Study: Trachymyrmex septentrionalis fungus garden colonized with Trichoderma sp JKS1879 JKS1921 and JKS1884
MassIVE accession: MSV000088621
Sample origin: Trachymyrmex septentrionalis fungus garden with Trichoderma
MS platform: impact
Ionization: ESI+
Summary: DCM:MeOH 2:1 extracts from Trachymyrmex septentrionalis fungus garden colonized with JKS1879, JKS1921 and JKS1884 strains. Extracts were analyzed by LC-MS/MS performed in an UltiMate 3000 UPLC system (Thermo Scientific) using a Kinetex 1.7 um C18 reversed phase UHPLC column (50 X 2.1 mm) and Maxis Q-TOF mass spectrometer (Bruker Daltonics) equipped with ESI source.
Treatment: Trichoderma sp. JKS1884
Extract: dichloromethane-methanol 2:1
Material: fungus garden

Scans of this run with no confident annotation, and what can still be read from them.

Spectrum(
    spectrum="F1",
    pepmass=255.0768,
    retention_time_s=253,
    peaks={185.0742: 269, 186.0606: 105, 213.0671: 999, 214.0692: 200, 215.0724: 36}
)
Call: Precursor loses C2H2O to 213.0671. Tentative formulas, best first: C12H16O4P+ (score 0.40, explains 50%). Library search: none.

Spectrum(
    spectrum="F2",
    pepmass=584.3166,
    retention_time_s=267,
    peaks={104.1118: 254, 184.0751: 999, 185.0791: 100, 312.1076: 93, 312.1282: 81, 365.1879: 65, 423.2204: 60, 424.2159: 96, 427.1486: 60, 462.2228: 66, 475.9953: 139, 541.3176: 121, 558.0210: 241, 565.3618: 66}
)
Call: Precursor loses HNCO to 541.3176. No confident formula. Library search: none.

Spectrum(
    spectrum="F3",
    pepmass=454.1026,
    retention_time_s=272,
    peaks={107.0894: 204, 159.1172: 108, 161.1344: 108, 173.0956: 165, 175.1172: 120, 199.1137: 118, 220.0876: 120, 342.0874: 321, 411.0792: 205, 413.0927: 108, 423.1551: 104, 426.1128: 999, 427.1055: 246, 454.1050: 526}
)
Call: Precursor loses CO to 426.1128. By mass alone: 161.1344 C12H17+. No confident formula. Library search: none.

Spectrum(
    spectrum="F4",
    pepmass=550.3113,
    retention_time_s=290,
    peaks={104.1128: 189, 184.0742: (999, "C5H15NO4P+"), 185.0878: 106, 207.1126: 48, 215.0828: (57, "C10H16O3P+"), 220.9687: 53, 299.1092: 74, 359.2007: (56, "C18H32O5P+"), 391.2118: (55, "C15H36O9P+"), 424.2068: 51, 464.2426: (92, "C21H39NO8P+ (loss of C5H10O)"), 494.0139: 55, 547.3098: 67, 548.0495: 66}
)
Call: Tentatively the lipid LPC 18:3;O2 (C26H48NO9P, [M+H]+). A better scan would help confirm this.

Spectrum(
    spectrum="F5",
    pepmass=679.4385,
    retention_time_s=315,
    peaks={245.0679: (73, "C10H13O7+"), 263.0814: 109, 333.1776: 50, 333.2033: (66, "C18H30NaO4+"), 335.2181: 520, 336.2199: 99, 351.2126: 999, 352.2151: 225, 353.2215: 59, 367.2412: 41, 369.1952: (267, "C19H29O7+"), 370.1949: 76, 521.2800: 41, 539.2949: 50}
)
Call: Tentatively the lipid FA 18:2;O3 (C18H32O5, [2M+Na]+). This ion alone may not settle the call.

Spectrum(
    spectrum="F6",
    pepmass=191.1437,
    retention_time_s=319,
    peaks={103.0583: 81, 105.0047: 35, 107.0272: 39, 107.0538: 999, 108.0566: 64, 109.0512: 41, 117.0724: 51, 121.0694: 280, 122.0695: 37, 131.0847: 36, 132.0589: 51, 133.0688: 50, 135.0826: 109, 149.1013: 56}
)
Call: Tentative composition C13H19O+. This spectrum alone may not be enough to confirm it. Some main peaks are unassigned, so the spectrum may be mixed.

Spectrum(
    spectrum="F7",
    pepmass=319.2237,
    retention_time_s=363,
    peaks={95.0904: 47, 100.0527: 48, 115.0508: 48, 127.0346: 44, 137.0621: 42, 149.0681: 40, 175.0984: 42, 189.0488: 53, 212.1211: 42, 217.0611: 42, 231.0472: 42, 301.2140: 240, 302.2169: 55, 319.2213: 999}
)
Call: Precursor loses H2O to 301.2140. Tentative formulas, best first: C15H31N2O5+ (score 0.25, explains 44%). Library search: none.

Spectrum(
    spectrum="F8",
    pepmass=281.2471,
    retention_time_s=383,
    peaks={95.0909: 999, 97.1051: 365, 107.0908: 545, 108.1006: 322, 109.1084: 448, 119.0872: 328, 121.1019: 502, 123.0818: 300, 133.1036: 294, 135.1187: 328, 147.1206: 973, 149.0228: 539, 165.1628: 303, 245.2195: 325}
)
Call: The ion is C18H33O2+. Some main peaks are unassigned, so the spectrum may be mixed.

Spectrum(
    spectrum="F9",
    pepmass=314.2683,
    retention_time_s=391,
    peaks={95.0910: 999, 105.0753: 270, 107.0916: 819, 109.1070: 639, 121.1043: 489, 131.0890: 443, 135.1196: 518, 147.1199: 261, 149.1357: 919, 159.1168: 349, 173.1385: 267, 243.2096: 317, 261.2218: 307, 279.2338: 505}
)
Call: Tentative composition C18H36NO3+. Some main peaks are unassigned, so the spectrum may be mixed.

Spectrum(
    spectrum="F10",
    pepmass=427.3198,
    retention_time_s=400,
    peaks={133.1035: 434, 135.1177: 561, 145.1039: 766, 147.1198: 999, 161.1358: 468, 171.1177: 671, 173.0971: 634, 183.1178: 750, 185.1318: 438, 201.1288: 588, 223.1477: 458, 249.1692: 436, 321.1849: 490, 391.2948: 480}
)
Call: Tentative composition C28H43O3+.

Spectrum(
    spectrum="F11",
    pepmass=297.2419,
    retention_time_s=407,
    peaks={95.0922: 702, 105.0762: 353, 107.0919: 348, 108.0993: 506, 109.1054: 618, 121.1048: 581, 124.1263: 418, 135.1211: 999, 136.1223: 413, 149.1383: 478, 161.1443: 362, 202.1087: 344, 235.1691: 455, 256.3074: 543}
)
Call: Tentative composition C18H33O3+.

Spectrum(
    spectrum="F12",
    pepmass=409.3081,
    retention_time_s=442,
    peaks={105.0761: 164, 133.1042: 231, 147.1190: 205, 173.0979: (652, "C12H13O+"), 174.1005: 184, 175.1115: (163, "C12H15O+"), 187.1135: (211, "C13H15O+"), 191.1084: (999, "C12H15O2+"), 192.1098: 208, 197.1357: 178, 199.1502: (248, "C15H19+"), 209.1341: (159, "C16H17+"), 223.1470: 160, 233.1906: (203, "C16H25O+")}
)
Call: Tentative composition C28H41O2+.

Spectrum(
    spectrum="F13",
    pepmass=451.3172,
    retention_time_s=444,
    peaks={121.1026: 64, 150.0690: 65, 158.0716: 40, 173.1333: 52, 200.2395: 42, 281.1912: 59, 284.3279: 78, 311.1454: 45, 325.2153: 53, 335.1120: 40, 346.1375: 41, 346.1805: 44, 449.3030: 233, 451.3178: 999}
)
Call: The ion is C28H44NaO3+. This ion alone may not settle the call.

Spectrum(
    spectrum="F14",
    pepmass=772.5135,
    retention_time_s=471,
    peaks={107.0902: 149, 184.0748: (999, "C5H15NO4P+"), 220.1701: (217, "C14H22NO+"), 261.2178: 159, 263.2397: (169, "C18H31O+"), 306.2781: 267, 317.2465: 194, 337.2724: 169, 352.1491: 146, 392.1818: 224, 531.4072: (157, "C33H55O5+"), 597.4886: 972, 598.4959: (527, "C35H69NO4P+"), 768.5599: 165}
)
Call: Likely the lipid PS 35:3 (C41H74NO10P, [M+H]+).

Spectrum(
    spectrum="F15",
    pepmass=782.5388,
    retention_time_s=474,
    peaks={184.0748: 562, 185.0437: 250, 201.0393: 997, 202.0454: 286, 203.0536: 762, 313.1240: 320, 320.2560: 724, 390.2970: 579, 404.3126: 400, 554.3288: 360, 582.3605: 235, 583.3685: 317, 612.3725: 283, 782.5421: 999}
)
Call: No confident formula. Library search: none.

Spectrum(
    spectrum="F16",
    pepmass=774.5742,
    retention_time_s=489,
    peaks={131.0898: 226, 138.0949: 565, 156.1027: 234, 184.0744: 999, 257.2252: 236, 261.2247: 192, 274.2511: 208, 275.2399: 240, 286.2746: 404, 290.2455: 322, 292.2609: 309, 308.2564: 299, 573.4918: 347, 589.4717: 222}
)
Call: No confident formula. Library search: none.

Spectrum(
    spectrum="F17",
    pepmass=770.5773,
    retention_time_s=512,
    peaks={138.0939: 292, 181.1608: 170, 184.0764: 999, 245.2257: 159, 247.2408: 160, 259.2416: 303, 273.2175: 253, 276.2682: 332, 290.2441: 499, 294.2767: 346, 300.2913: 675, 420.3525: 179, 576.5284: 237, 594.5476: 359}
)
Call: Precursor loses C6H8O6 to 594.5476. No confident formula. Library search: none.

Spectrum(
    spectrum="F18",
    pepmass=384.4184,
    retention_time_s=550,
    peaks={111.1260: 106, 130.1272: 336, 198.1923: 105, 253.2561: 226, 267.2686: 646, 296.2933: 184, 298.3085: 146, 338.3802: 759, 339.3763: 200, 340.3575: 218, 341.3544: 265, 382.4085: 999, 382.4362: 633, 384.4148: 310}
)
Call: Tentative composition C25H54NO+. Some main peaks are unassigned, so the spectrum may be mixed.

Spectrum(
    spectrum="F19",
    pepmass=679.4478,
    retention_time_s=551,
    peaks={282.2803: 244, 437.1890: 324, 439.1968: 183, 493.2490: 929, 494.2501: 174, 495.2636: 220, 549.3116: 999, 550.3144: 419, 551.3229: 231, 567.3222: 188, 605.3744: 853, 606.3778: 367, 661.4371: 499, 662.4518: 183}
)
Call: Tentative formulas, best first: C44H59N2O4+ (score 0.11, explains 80%). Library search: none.

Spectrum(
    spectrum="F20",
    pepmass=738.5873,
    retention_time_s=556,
    peaks={247.2379: 70, 259.2448: (151, "C19H31+"), 276.2690: (999, "C19H34N+"), 277.2704: 216, 294.2816: (95, "C19H36NO+"), 300.2884: 103, 366.3380: (65, "C23H44NO2+"), 378.3404: (64, "C24H44NO2+"), 396.3451: 118, 558.5255: (118, "C37H68NO2+"), 559.5218: 93, 560.5397: (80, "C37H70NO2+"), 647.4269: 444, 648.4144: 209}
)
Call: The ion is C43H80NO8+. Likely class: Sphingolipids. A better scan would help confirm this.

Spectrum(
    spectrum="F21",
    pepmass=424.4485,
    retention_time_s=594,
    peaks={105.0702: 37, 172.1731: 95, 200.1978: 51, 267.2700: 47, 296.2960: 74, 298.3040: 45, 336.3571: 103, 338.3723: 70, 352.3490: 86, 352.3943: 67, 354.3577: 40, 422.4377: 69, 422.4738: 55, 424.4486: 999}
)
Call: By mass alone: 105.0702 C8H9+. No confident formula. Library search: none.

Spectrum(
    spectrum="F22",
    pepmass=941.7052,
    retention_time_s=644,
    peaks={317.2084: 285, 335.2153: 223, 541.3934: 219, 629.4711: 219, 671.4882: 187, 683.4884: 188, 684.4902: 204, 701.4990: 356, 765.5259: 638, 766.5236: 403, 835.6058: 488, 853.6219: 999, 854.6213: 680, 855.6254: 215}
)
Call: Tentative composition C55H98NaO10+. This spectrum alone may not be enough to confirm it.

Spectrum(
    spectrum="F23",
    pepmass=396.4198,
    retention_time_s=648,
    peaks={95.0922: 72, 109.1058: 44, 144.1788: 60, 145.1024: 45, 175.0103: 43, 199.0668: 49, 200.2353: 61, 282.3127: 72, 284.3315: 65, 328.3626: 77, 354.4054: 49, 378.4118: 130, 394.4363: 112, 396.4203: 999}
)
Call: Tentative composition C26H54NO+.
